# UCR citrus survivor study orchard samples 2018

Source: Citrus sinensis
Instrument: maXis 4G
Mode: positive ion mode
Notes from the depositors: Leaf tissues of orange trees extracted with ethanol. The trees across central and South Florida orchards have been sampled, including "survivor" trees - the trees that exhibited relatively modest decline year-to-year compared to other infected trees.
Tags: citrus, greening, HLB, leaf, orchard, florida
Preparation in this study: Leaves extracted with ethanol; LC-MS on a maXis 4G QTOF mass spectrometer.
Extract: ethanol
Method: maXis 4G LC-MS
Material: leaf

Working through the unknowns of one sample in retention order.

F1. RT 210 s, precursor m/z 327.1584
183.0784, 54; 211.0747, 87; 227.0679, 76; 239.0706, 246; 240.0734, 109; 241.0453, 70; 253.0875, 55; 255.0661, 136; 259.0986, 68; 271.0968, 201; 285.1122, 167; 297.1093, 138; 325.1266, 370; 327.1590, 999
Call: Ion formula C20H23O4+; adduct and structure open. This scan alone may not settle the call.

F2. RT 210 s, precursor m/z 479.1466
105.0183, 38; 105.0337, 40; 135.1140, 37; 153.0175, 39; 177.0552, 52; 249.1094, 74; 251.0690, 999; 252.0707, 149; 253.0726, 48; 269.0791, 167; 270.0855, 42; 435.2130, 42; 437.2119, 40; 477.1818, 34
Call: Ion formula C28H24NaO6+; adduct and structure open. This scan alone may not settle the call.

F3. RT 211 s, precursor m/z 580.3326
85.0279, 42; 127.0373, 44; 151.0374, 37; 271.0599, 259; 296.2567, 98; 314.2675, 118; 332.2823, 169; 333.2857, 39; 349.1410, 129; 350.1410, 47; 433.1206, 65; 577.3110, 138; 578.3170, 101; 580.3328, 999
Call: Best ion formula, uncertain: C27H50NO12+. This scan alone may not settle the call.

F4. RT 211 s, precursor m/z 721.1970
119.0470, 45; 137.0577, 19; 145.0288, 26; 147.0443, 111 C9H7O2+; 175.0385, 307 C10H7O3+; 176.0421, 24; 177.0547, 77 C10H9O3+; 179.0663, 24; 207.0650, 999 C11H11O4+; 208.0680, 180; 209.0714, 35; 229.0868, 55 C14H13O3+; 287.0894, 22; 651.1606, 18
Call: Best ion formula, uncertain: C33H37O18+. Confidence 0.67.

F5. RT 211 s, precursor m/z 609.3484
123.1177, 191 C9H15+; 139.1116, 181 C9H15O+; 151.1108, 127 C10H15O+; 153.0185, 388 C7H5O4+; 207.0634, 131; 285.0787, 117; 287.0926, 759; 288.0957, 134; 289.2519, 440 C20H33O+; 307.2640, 999 C20H35O2+; 308.2705, 258; 323.2586, 118 C20H35O3+; 325.2758, 171; 349.1394, 127
Call: Best ion formula, uncertain: C29H53O13+. Confidence 0.51.

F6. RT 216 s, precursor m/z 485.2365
121.1009, 445 C9H13+; 127.0387, 277 C6H7O3+; 133.0996, 293; 135.1172, 318 C10H15+; 145.0492, 266 C6H9O4+; 145.0995, 428; 161.1312, 301; 201.1626, 594; 219.1739, 999 C15H23O+; 220.1786, 288; 229.0845, 314; 237.1839, 829 C15H25O2+; 259.0962, 785 C15H15O4+; 485.2380, 305 C24H37O10+ precursor
Call: Best ion formula, uncertain: C24H37O10+. This scan alone may not settle the call. Confidence 0.77.

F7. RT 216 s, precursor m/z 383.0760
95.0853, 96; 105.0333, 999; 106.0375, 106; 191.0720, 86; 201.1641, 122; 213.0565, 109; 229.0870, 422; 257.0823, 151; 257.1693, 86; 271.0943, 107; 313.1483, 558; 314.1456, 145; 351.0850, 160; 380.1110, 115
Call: Best ion formula, uncertain: C20H15O8+.

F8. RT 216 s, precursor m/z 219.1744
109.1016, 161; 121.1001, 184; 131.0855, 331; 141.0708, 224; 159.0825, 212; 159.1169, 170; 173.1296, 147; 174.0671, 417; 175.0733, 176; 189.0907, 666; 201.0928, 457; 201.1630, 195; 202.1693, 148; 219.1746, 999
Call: Ion formula C15H23O+; adduct and structure open.

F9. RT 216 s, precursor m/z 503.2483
95.0851, 208 C7H11+; 107.0848, 141 C8H11+; 109.1005, 162 C8H13+; 119.0857, 199 C9H11+; 121.1010, 519 C9H13+; 127.0390, 151 C6H7O3+; 135.1165, 177 C10H15+; 145.1006, 373 C11H13+; 159.1164, 195 C12H15+; 161.1326, 196 C12H17+; 201.1639, 566 C15H21+; 219.1740, 999 C15H23O+; 220.1780, 185; 237.1856, 611 C15H25O2+
Call: Best ion formula, uncertain: C24H39O11+. Confidence 0.83.

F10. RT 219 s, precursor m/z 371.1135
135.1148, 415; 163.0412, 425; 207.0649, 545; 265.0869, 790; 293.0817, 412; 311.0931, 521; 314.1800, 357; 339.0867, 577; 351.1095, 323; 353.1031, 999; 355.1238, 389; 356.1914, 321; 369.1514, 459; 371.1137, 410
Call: Ion formula C20H19O7+; adduct and structure open. Some main peaks are unassigned, so the spectrum may be mixed.

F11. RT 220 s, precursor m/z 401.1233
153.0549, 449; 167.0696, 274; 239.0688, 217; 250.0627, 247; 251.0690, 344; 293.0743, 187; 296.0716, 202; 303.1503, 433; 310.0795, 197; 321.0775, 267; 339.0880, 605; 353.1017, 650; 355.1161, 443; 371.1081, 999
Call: Ion formula C21H21O8+; adduct and structure open.

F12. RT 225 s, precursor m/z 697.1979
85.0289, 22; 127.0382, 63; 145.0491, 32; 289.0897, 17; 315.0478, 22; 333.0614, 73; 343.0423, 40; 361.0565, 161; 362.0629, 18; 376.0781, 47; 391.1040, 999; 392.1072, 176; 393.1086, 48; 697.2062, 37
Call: Likely formula C31H36O18 ([M+H]+, ion C31H37O18+).

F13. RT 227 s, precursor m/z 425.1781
145.0276, 37 C9H5O2+; 147.0432, 18 C9H7O2+; 176.1392, 21; 177.0553, 41 C10H9O3+; 227.0522, 17 C8H12NaO6+ loss of C11H18O3; 245.0608, 60; 248.1310, 23; 256.1301, 17; 271.0476, 33; 289.0545, 342 C11H13O9+ loss of C8H17Na; 381.1983, 20; 423.1624, 44; 423.2648, 130; 425.1779, 999 C19H30NaO9+ precursor
Call: Best ion formula, uncertain: C19H30NaO9+. Confidence 0.70.
Possible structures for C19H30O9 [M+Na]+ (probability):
0.07 C=CC(C)(CCC=C(C)C)OC1OC(COC(=O)CC(=O)O)C(O)C(O)C1O
0.04 CC(C)=CCCC(C)=CCOC1OC(COC(=O)CC(=O)O)C(O)C(O)C1O
0.89 not listed

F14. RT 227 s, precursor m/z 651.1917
105.0148, 114; 145.0266, 187; 153.0187, 344 C7H5O4+; 177.0538, 495 C10H9O3+; 237.0766, 177 C12H13O5+; 248.0838, 94; 257.0801, 999 C15H13O4+; 258.0845, 254; 287.0614, 98 C8H15O11+; 307.0945, 124; 323.0832, 90 C8H19O13+; 325.1050, 295; 425.1728, 110 C28H25O4+; 649.2966, 163
Call: Best ion formula, uncertain: C30H35O16+. Confidence 0.89.

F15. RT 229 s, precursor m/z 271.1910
79.0547, 43 C6H7+ loss of C9H20O4; 81.0697, 135 C6H9+ loss of C9H18O4; 83.0861, 29 C6H11+ loss of C9H16O4; 91.0548, 24 C7H7+ loss of C8H20O4; 95.0852, 100 C7H11+ loss of C8H16O4; 97.0653, 61 C6H9O+ loss of C9H18O3; 109.0993, 46; 119.0859, 39 C9H11+ loss of C6H16O4; 135.1177, 23 C10H15+ loss of C5H12O4; 137.1315, 55 C10H17+ loss of C5H10O4; 161.1315, 127 C12H17+ loss of C3H10O4; 162.1384, 21; 179.1415, 93; 271.1914, 999 C15H27O4+ precursor
Call: Ion formula C15H27O4+; adduct and structure open. This scan alone may not settle the call. Confidence 0.95.

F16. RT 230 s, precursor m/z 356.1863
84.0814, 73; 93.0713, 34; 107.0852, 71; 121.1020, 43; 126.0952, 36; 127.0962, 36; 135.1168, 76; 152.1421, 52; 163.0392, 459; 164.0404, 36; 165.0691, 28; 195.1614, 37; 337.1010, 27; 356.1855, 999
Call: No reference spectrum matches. Formula: undetermined. Small ions: 135.1168 C10H15+, 107.0852 C8H11+, 84.0814 C5H10N+. Commonly read as 84.0814 (lysine or pipecolate immonium), though other structures fit.

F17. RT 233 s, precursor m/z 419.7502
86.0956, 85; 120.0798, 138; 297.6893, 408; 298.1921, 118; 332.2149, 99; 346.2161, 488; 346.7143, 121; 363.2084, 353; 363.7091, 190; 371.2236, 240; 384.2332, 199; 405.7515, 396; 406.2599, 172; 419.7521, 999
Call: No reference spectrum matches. Formula: undetermined.

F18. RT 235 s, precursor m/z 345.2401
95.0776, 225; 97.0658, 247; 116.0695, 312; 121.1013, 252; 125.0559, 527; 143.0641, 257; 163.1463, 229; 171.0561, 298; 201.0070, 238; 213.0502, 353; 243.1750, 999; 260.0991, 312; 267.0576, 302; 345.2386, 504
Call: Best ion formula, uncertain: C20H34NaO3+. Some main peaks are unassigned, so the spectrum may be mixed.

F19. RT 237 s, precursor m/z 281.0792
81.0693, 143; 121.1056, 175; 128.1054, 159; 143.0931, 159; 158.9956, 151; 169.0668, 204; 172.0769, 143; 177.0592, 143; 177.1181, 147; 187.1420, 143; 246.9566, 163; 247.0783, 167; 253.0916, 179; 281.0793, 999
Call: Best ion formula, uncertain: C15H14NaO4+. This scan alone may not settle the call. Some main peaks are unassigned, so the spectrum may be mixed.

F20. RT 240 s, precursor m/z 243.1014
131.0486, 103 C9H7O+ loss of C6H8O2; 159.0432, 53 C10H7O2+ loss of C5H8O; 161.0576, 30; 173.0589, 50 C11H9O2+ loss of C4H6O; 175.0371, 70; 187.0365, 91; 188.0445, 36; 189.0540, 433 C11H9O3+ loss of C4H6; 190.0569, 54; 201.0560, 135; 203.0701, 63 C12H11O3+ loss of C3H4; 213.0515, 31; 215.0725, 37; 243.1022, 999 C15H15O3+ precursor
Call: Ion formula C15H15O3+; adduct and structure open. This scan alone may not settle the call. Confidence 0.98.
Possible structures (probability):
0.11 Auraptenol, C=C(C)C(O)Cc1c(OC)ccc2ccc(=O)oc12 as [M+H-H2O]+
0.06 Meranzin, COc1ccc2ccc(=O)oc2c1CC(O)C(C)(C)O as [M+H-2H2O]+
0.03 8-(2,3-dihydroxypentyl)-7-methoxychromen-2-one, CCC(O)C(O)Cc1c(OC)ccc2ccc(=O)oc12 as [M+H-2H2O]+
0.03 Micromarin F, COc1ccc2ccc(=O)oc2c1CC=C(C)CO as [M+H-H2O]+
0.77 not listed

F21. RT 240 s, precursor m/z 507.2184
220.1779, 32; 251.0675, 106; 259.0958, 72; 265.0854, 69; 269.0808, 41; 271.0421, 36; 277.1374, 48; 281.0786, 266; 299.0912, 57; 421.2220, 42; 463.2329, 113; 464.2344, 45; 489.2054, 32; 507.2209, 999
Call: Best ion formula, uncertain: C24H36NaO10+. This ion alone may not settle the call.

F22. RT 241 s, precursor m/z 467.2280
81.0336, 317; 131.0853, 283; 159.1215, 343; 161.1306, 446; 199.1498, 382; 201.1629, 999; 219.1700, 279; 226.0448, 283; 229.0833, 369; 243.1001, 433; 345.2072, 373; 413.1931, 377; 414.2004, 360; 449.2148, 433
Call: Best ion formula, uncertain: C24H35O9+. This ion alone may not settle the call.

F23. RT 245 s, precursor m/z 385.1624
81.0724, 28; 127.0381, 34 C6H7O3+; 137.0592, 27 C8H9O2+; 149.0308, 25; 151.0418, 25; 179.0690, 38; 191.0694, 30 C11H11O3+ loss of C9H15NaO3; 193.1197, 58 C10H18NaO2+ loss of C10H8O4; 194.1254, 42; 215.0312, 225 C10H8NaO4+ loss of C10H18O2; 257.2507, 25; 289.0892, 27; 323.0904, 30; 385.1625, 999
Call: Likely formula C20H26O6 ([M+Na]+, ion C20H26NaO6+). Confidence 0.80.

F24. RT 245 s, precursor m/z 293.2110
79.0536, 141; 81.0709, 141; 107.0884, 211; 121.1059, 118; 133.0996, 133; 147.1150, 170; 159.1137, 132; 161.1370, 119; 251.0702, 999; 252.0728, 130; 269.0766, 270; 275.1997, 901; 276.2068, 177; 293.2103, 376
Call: Ion formula C18H29O3+; adduct and structure open. Some main peaks are unassigned, so the spectrum may be mixed.

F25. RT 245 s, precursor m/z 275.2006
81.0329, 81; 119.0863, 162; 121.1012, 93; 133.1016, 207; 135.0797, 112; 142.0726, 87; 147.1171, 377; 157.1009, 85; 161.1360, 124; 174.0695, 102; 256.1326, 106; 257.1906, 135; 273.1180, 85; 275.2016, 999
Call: Ion formula C18H27O2+; adduct and structure open.

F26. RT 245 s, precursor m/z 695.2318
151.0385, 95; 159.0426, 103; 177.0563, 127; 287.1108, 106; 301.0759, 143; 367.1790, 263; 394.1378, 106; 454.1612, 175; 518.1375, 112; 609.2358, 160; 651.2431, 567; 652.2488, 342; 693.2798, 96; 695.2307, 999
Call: Best ion formula, uncertain: C34H40NaO14+.

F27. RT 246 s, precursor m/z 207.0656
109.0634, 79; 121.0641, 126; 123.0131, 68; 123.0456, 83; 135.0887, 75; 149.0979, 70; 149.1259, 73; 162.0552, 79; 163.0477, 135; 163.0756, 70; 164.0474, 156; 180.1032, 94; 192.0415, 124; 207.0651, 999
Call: Ion formula C11H11O4+; adduct and structure open.

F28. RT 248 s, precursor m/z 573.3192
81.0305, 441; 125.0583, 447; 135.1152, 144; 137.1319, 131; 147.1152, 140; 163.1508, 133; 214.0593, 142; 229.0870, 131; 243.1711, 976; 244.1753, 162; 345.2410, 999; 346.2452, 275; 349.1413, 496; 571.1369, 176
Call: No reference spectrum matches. Formula: undetermined. Small ions: 137.1319 C10H17+.

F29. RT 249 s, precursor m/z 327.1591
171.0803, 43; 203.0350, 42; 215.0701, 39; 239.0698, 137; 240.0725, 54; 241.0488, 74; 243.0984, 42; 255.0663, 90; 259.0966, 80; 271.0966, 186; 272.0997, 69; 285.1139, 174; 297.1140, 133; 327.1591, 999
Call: Likely formula C20H22O4 ([M+H]+, ion C20H23O4+).
